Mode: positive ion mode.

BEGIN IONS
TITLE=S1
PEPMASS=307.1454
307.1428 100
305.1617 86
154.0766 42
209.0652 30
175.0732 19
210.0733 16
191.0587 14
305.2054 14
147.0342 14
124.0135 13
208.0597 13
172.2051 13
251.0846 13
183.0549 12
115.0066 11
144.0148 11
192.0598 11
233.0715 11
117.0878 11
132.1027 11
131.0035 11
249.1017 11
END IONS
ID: Losses from the precursor: C4H8 to 251.0846. Retention 60 s.

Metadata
Organism or sample type: Homo sapiens
Instrument: maXis
Preparation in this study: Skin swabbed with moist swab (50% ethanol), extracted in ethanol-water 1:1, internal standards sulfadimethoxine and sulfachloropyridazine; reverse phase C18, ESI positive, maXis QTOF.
Clinical group: healthy
Extract: ethanol-water 1:1
Method: C18 reverse phase, ESI positive, maXis
Material: facial skin swab
Study: Shiseido skin samples
MassIVE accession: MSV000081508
